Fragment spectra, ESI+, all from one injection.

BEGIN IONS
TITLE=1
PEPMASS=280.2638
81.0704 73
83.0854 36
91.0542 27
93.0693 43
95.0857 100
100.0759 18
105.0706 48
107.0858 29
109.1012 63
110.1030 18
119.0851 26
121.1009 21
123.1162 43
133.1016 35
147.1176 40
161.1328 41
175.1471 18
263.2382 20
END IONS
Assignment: Tentatively the lipid FA 18:2 amide (C18H33NO, [M+H]+). (p = 0.64). Observed at 5.9 min.
Assigned peaks: 81.0704: C6H9+ (loss of C12H25NO); 83.0854: C6H11+ (loss of C12H23NO); 91.0542: C7H7+ (loss of C11H27NO); 93.0693: C7H9+ (loss of C11H25NO); 95.0857: C7H11+ (loss of C11H23NO); 100.0759: C5H10NO+ (loss of C13H24); 105.0706: C8H9+ (loss of C10H25NO); 107.0858: C8H11+ (loss of C10H23NO); 109.1012: C8H13+ (loss of C10H21NO); 119.0851: C9H11+ (loss of C9H23NO); 121.1009: C9H13+ (loss of C9H21NO); 123.1162: C9H15+ (loss of C9H19NO); 133.1016: C10H13+ (loss of C8H21NO); 147.1176: C11H15+ (loss of C7H19NO); 263.2382: C18H31O+ (loss of NH3)

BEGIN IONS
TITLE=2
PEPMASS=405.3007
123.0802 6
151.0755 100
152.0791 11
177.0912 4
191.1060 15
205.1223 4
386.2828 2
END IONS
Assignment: Likely 11'-Carboxy-gamma-chromanol, Cc1c(O)cc2c(c1C)OC(C)(CCCC(C)CCCC(C)CCC(=O)O)CC2 or a close isomer (C25H40O4, [M+H]+). Class: Prenol lipids. (p = 0.71). Observed at 6.0 min.
Assigned peaks: 123.0802: C8H11O+; 151.0755: C9H11O2+; 191.1060: C12H15O2+
Structure candidates for C25H40O4 [M+H]+, most likely first: 11'-Carboxy-gamma-chromanol, Cc1c(O)cc2c(c1C)OC(C)(CCCC(C)CCCC(C)CCC(=O)O)CC2 0.71; other 0.29

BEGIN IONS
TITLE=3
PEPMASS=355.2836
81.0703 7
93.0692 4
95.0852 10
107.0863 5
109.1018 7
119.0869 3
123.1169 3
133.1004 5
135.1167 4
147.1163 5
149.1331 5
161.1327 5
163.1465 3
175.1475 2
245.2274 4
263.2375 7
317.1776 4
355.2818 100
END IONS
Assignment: Ion C21H39O4+, likely [M+H]+ of C21H38O4; structure open. (p = 0.93). Observed at 6.1 min.
Assigned peaks: 81.0703: C6H9+; 93.0692: C7H9+; 95.0852: C7H11+; 107.0863: C8H11+; 109.1018: C8H13+; 123.1169: C9H15+; 133.1004: C10H13+; 135.1167: C10H15+; 147.1163: C11H15+; 149.1331: C11H17+; 161.1327: C12H17+ (loss of C9H22O4); 175.1475: C13H19+ (loss of C8H20O4); 245.2274: C18H29+ (loss of C3H10O4); 263.2375: C18H31O+ (loss of C3H8O3); 355.2818: C21H39O4+ (precursor)

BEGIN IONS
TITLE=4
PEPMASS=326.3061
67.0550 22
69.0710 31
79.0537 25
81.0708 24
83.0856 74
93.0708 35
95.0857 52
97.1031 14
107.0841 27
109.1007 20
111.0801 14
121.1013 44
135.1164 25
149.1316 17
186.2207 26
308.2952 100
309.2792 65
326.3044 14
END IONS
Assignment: Tentatively the lipid NAE 18:1 (C20H39NO2, [M+H]+). (p = 0.50). Observed at 6.2 min.
Assigned peaks: 67.0550: C5H7+; 79.0537: C6H7+; 81.0708: C6H9+; 83.0856: C6H11+; 93.0708: C7H9+; 95.0857: C7H11+; 109.1007: C8H13+; 111.0801: C7H11O+; 121.1013: C9H13+; 135.1164: C10H15+ (loss of C10H25NO2); 149.1316: C11H17+ (loss of C9H23NO2); 186.2207: C12H28N+ (loss of C8H12O2); 308.2952: C20H38NO+ (loss of H2O); 309.2792: C20H37O2+ (loss of NH3); 326.3044: C20H40NO2+ (precursor)

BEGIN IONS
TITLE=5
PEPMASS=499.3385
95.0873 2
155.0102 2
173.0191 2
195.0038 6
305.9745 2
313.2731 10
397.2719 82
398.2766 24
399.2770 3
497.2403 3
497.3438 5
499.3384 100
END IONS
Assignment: Ion C29H48NaO5+, likely [M+Na]+ of C29H48O5; structure open. Class: Steroids and steroid derivatives. Another ion of the same compound would help confirm this. (p = 0.74). Observed at 6.3 min.
Assigned peaks: 313.2731: C19H37O3+ (loss of C10H11NaO2); 499.3384: C29H48NaO5+ (precursor)

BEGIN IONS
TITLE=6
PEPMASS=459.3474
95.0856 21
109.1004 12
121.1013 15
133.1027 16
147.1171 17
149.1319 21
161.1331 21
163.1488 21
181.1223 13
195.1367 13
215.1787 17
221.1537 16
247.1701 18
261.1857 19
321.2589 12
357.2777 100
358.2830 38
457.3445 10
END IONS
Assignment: Tentative composition C29H47O4+. Class: Steroids and steroid derivatives. (p = 0.55). Observed at 6.3 min.
Assigned peaks: 95.0856: C7H11+; 109.1004: C8H13+; 121.1013: C9H13+; 147.1171: C11H15+; 149.1319: C11H17+; 161.1331: C12H17+; 163.1488: C12H19+; 181.1223: C11H17O2+; 195.1367: C12H19O2+; 215.1787: C16H23+; 221.1537: C14H21O2+; 247.1701: C16H23O2+; 261.1857: C17H25O2+ (loss of C12H22O2); 357.2777: C24H37O2+ (loss of C5H10O2)

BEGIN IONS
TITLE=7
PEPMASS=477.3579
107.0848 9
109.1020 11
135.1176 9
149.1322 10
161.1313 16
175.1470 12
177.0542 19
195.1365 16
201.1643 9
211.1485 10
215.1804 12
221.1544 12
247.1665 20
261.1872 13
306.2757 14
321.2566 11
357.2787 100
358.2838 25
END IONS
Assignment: Ion C29H49O5+, likely [M+H]+ of C29H48O5; structure open. Class: Steroids and steroid derivatives. (p = 0.79). Observed at 6.3 min.
Assigned peaks: 107.0848: C8H11+; 109.1020: C8H13+; 135.1176: C10H15+; 149.1322: C11H17+; 175.1470: C13H19+; 177.0542: C10H9O3+; 201.1643: C15H21+; 211.1485: C16H19+; 215.1804: C16H23+; 221.1544: C14H21O2+; 357.2787: C24H37O2+ (loss of C5H12O3)
Structure candidates for C29H48O5 [M+H]+, most likely first: CC(C)CC(=O)OC1CCC2(C)C(CCC3C2CC(O)C2(C)C(C(C)CCC(=O)O)CCC32)C1 (in silico) 0.07; CC(CCC(=O)O)C1CCC2C3CCC4CC(OC(=O)C(C)(C)C)CCC4(C)C3CC(O)C12C 0.06; CC(CCC(=O)OC1CCCCO1)C1CCC2C3CCC4CC(O)CCC4(C)C3CC(O)C12C 0.05; CCC(C)C(=O)OC1CCC2(C)C(CCC3C2CC(O)C2(C)C(C(C)CCC(=O)O)CCC32)C1 (in silico) 0.03; other 0.79

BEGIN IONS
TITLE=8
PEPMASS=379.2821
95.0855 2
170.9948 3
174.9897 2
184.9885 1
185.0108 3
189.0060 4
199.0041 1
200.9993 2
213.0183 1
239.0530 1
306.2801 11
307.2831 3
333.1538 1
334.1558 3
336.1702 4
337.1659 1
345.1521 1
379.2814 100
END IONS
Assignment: By mass alone: 95.0855 C7H11+. Observed at 6.6 min.

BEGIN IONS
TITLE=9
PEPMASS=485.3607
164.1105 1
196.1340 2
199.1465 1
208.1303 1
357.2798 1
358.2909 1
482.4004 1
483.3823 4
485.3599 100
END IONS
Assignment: Ion formula C29H50NaO4+; adduct and structure open. Another ion of the same compound would help confirm this. Observed at 6.8 min.

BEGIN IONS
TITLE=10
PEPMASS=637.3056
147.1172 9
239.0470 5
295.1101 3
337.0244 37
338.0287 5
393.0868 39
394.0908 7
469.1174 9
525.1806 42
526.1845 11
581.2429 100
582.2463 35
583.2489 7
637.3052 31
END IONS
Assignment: Tentative composition C33H51O8P2+. (p = 0.58). Observed at 6.8 min.
Assigned peaks: 147.1172: C11H15+; 239.0470: C11H12O4P+; 393.0868: C15H23O8P2+; 469.1174: C21H27O8P2+ (loss of C12H24); 525.1806: C25H35O8P2+ (loss of C8H16); 581.2429: C29H43O8P2+ (loss of C4H8); 637.3052: C33H51O8P2+ (precursor)
Structure candidates for C33H50O8P2 [M+H]+, most likely first: CC(C)(C)c1ccc(OP2(=O)OCC3(CO2)COP(=O)(Oc2ccc(C(C)(C)C)cc2C(C)(C)C)OC3)c(C(C)(C)C)c1 0.47; other 0.53

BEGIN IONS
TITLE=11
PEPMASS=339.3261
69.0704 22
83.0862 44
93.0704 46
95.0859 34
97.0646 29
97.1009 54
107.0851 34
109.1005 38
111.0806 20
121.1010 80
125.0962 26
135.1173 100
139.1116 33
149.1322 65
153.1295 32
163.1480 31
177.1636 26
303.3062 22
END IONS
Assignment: Tentatively the lipid FA 18:1 ester of butanol (C22H42O2, [M+H]+). (p = 0.63). Observed at 6.9 min.
Assigned peaks: 69.0704: C5H9+; 83.0862: C6H11+; 93.0704: C7H9+; 95.0859: C7H11+; 97.0646: C6H9O+; 97.1009: C7H13+; 107.0851: C8H11+; 109.1005: C8H13+; 111.0806: C7H11O+; 121.1010: C9H13+; 125.0962: C8H13O+; 135.1173: C10H15+; 139.1116: C9H15O+; 149.1322: C11H17+ (loss of C11H26O2); 163.1480: C12H19+ (loss of C10H24O2); 177.1636: C13H21+ (loss of C9H22O2); 303.3062: C22H39+ (loss of 2 H2O)

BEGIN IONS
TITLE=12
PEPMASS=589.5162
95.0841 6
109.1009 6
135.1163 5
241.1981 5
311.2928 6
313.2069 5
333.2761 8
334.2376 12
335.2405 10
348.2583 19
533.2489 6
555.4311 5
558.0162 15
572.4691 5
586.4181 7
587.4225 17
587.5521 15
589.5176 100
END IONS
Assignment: By mass alone: 135.1163 C10H15+, 109.1009 C8H13+. Observed at 7.0 min.

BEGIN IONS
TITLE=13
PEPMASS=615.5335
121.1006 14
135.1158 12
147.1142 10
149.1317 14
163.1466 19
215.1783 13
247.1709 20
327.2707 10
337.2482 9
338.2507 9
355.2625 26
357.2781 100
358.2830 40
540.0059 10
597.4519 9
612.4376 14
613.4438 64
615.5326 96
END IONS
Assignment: Tentative composition C40H71O4+. Observed at 7.0 min.

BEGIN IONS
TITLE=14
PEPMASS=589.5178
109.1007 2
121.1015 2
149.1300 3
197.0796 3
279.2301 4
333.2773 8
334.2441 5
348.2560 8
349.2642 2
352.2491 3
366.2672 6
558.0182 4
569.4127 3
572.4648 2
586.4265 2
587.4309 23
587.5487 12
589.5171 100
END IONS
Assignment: By mass alone: 121.1015 C9H13+, 109.1007 C8H13+. Observed at 7.2 min.

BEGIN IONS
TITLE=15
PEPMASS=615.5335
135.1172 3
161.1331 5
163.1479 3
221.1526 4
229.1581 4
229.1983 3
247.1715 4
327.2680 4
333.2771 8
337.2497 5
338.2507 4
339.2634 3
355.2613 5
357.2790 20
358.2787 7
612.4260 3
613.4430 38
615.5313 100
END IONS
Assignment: Tentative composition C40H71O4+. Observed at 7.2 min.

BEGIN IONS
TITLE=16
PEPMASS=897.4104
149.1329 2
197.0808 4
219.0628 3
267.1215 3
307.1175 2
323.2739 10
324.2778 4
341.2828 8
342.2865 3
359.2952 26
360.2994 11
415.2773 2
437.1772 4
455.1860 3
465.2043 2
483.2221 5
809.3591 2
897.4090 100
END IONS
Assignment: Ion C42H66NaO19+, likely [M+Na]+ of C42H66O19; structure open. Class: Organooxygen compounds. A better scan would help confirm this. (p = 0.82). Observed at 7.3 min.
Assigned peaks: 149.1329: C11H17+; 197.0808: C10H13O4+; 219.0628: C10H12NaO4+; 307.1175: C16H19O6+; 323.2739: C24H35+; 359.2952: C24H39O2+; 897.4090: C42H66NaO19+ (precursor)
Structure candidates for C42H66O19 [M+Na]+, most likely first: CC(=O)OC1C(OC(=O)C(C)C)C(COC(=O)C(C)C)OC1(COC(=O)C(C)C)OC1OC(COC(=O)C(C)C)C(OC(=O)C(C)C)C(OC(=O)C(C)C)C1OC(=O)C(C)C 0.08; CC(=O)OCC1OC(OC2OC(COC(=O)C(C)C)C(OC(=O)C(C)C)C(OC(=O)C(C)C)C2OC(=O)C(C)C)C(OC(=O)C(C)C)C(OC(=O)C(C)C)C1OC(=O)C(C)C 0.07; CC(=O)OC1C(COC(=O)C(C)C)OC(OC2OC(COC(=O)C(C)C)C(OC(=O)C(C)C)C(OC(=O)C(C)C)C2OC(=O)C(C)C)C(OC(=O)C(C)C)C1OC(=O)C(C)C 0.06; other 0.79

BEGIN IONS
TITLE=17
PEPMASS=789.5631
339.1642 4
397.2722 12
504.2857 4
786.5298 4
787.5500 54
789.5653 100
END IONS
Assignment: Tentative composition C48H78NaO7+. A better scan would help confirm this. Observed at 7.3 min.

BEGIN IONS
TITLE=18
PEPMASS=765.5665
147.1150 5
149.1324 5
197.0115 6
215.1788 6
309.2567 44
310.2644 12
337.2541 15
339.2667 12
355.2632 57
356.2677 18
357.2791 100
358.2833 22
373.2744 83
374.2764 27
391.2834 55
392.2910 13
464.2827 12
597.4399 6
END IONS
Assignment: Ion C48H77O7+, likely [M+H]+ of C48H76O7; structure open. (p = 0.73). Observed at 7.3 min.
Assigned peaks: 149.1324: C11H17+; 215.1788: C16H23+; 309.2567: C23H33+; 310.2644: C23H34+•; 337.2541: C24H33O+; 339.2667: C24H35O+; 355.2632: C24H35O2+; 357.2791: C24H37O2+; 373.2744: C24H37O3+; 391.2834: C24H39O4+; 392.2910: C24H40O4+•
Structure candidates, most likely first: CC(CCC(=O)OC1CCC2(C)C(C1)CC(O)C1C2CCC2(C)C(C(C)CCC(=O)O)CCC12)C1CCC2C3C(=O)CC4CC(O)CCC4(C)C3CCC12C as [M+H]+ 0.22; CC(CCC(=O)O)C1CCC2C3C(O)CC4CC(OC(=O)CCC(C)C5CCC6C7C(O)CC8CC(O)CCC8(C)C7CC(O)C56C)CCC4(C)C3CCC12C as [M+H-H2O]+ 0.09; CC(CCC(=O)OC1CCC2(C)C(CCC3C2CC(O)C2(C)C(C(C)CCC(=O)O)CCC32)C1)C1CCC2C3CCC4CC(O)CCC4(C)C3CC(=O)C12C as [M+H]+ 0.04; CC(CCC(=O)O)C1CCC2C3C(O)CC4CC(OC(=O)CCC(C)C5CCC6C7CCC8CC(O)CCC8(C)C7CC(=O)C56C)CCC4(C)C3CCC12C as [M+H]+ (in silico) 0.03; other 0.62

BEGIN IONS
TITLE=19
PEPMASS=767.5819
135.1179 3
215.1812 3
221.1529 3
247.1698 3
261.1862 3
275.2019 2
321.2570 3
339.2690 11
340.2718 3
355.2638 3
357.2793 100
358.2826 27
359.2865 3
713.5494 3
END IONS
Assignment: [M+H]+ of C48H78O7; a weak lead is CC(CCC(=O)OC1CCC2(C)C(CCC3C2CC(O)C2(C)C(C(C)CCC(=O)O)CCC32)C1)C1CCC2C3CCC4CC(O)CCC4(C)C3CC(O)C12C or something close to it. Class: Steroids and steroid derivatives. (p = 0.52). Observed at 7.4 min.
Assigned peaks: 339.2690: C24H35O+; 357.2793: C24H37O2+
Structure candidates for C48H78O7 [M+H]+, most likely first: CC(CCC(=O)OC1CCC2(C)C(C1)CC(O)C1C2CCC2(C)C(C(C)CCC(=O)O)CCC12)C1CCC2C3C(O)CC4CC(O)CCC4(C)C3CCC12C 0.12; CC(CCC(=O)OC1CCC2(C)C(CCC3C2CC(O)C2(C)C(C(C)CCC(=O)O)CCC32)C1)C1CCC2C3CCC4CC(O)CCC4(C)C3CC(O)C12C 0.08; CC(CCC(=O)O)C1CCC2C3C(O)CC4CC(OC(=O)CCC(C)C5CCC6C7CCC8CC(O)CCC8(C)C7CC(O)C56C)CCC4(C)C3CCC12C 0.03; CC(CCC(=O)OC1CCC2(C)C(C1)CC(O)C1C2CCC2(C)C(C(C)CCC(=O)O)CCC12)C1CCC2C3CC(O)C4CC(O)CCC4(C)C3CCC12C 0.03; CC(CCC(=O)OC1CC2CC(O)CCC2(C)C2CCC3(C)C(C(C)CCC(=O)O)CCC3C12)C1CCC2C3C(O)CC4CC(O)CCC4(C)C3CCC12C 0.03; other 0.71

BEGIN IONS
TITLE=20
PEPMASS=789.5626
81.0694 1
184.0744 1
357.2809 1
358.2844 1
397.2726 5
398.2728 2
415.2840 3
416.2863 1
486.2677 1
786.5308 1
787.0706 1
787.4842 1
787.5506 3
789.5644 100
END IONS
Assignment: Likely CC(CCC(=O)O)C1CCC2C3C(O)CC4CC(OC(=O)CCC(C)C5CCC6C7CCC8CC(O)CCC8(C)C7CC(O)C56C)CCC4(C)C3CCC12C or a close isomer (C48H78O7, [M+Na]+). Class: Steroids and steroid derivatives. (p = 0.80). Observed at 7.4 min.
Assigned peaks: 81.0694: C6H9+; 357.2809: C24H37O2+; 789.5644: C48H78NaO7+ (precursor)
Structure candidates for C48H78O7 [M+Na]+, most likely first: CC(CCC(=O)O)C1CCC2C3C(O)CC4CC(OC(=O)CCC(C)C5CCC6C7CCC8CC(O)CCC8(C)C7CC(O)C56C)CCC4(C)C3CCC12C 0.17; CC(CCC(=O)OC1CCC2(C)C(CCC3C2CC(O)C2(C)C(C(C)CCC(=O)O)CCC32)C1)C1CCC2C3CCC4CC(O)CCC4(C)C3CC(O)C12C 0.10; CC(CCC(=O)OC1CCC2(C)C(C1)CC(O)C1C2CCC2(C)C(C(C)CCC(=O)O)CCC12)C1CCC2C3C(O)CC4CC(O)CCC4(C)C3CCC12C 0.07; CC(CCC(=O)OC1CC2CC(O)CCC2(C)C2CCC3(C)C(C(C)CCC(=O)O)CCC3C12)C1CCC2C3C(O)CC4CC(O)CCC4(C)C3CCC12C 0.04; CC(CCC(=O)OC1CCC2(C)C(CCC3C2CC(O)C2(C)C(C(C)CCC(=O)O)CCC32)C1)C1CCC2C3C(O)CC4CC(O)CCC4(C)C3CCC12C 0.03; other 0.59

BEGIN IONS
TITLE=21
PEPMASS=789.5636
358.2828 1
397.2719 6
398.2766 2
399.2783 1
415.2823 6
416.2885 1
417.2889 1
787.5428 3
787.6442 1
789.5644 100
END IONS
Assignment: Likely CC(CCC(=O)O)C1CCC2C3C(O)CC4CC(OC(=O)CCC(C)C5CCC6C7CCC8CC(O)CCC8(C)C7CC(O)C56C)CCC4(C)C3CCC12C or a close isomer (C48H78O7, [M+Na]+). Class: Steroids and steroid derivatives. (p = 0.83). Observed at 7.4 min.
Structure candidates for C48H78O7 [M+Na]+, most likely first: CC(CCC(=O)O)C1CCC2C3C(O)CC4CC(OC(=O)CCC(C)C5CCC6C7CCC8CC(O)CCC8(C)C7CC(O)C56C)CCC4(C)C3CCC12C 0.18; CC(CCC(=O)OC1CCC2(C)C(CCC3C2CC(O)C2(C)C(C(C)CCC(=O)O)CCC32)C1)C1CCC2C3CCC4CC(O)CCC4(C)C3CC(O)C12C 0.10; CC(CCC(=O)OC1CCC2(C)C(C1)CC(O)C1C2CCC2(C)C(C(C)CCC(=O)O)CCC12)C1CCC2C3C(O)CC4CC(O)CCC4(C)C3CCC12C 0.07; CC(CCC(=O)OC1CC2CC(O)CCC2(C)C2CCC3(C)C(C(C)CCC(=O)O)CCC3C12)C1CCC2C3C(O)CC4CC(O)CCC4(C)C3CCC12C 0.04; CC(CCC(=O)OC1CCC2(C)C(CCC3C2CC(O)C2(C)C(C(C)CCC(=O)O)CCC32)C1)C1CCC2C3C(O)CC4CC(O)CCC4(C)C3CCC12C 0.03; other 0.58

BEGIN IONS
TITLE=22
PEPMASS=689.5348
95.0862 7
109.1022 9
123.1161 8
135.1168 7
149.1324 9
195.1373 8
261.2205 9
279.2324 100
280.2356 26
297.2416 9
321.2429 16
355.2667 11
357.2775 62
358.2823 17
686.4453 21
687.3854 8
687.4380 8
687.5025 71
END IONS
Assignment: By mass alone: 149.1324 C11H17+, 135.1168 C10H15+, 123.1161 C9H15+, 109.1022 C8H13+, 95.0862 C7H11+. Observed at 7.4 min.

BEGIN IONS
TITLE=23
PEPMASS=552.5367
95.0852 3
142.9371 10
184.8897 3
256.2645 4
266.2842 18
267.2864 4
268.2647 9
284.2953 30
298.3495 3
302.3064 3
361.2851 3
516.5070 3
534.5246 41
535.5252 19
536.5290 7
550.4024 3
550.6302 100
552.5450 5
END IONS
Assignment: Ion formula C35H70NO3+; adduct and structure open. Observed at 7.5 min.

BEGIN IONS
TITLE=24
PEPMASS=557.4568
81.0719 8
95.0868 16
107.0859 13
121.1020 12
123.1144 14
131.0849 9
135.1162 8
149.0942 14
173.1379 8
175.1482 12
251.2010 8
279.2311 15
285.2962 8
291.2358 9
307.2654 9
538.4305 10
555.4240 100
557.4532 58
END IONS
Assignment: Tentative composition C36H61O4+. Observed at 7.5 min.

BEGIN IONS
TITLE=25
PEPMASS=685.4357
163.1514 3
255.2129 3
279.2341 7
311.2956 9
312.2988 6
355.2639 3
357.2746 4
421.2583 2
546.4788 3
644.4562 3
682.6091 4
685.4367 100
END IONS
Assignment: Ion formula C42H63NaO4P+; adduct and structure open. Another ion of the same compound would help confirm this. Observed at 7.6 min.
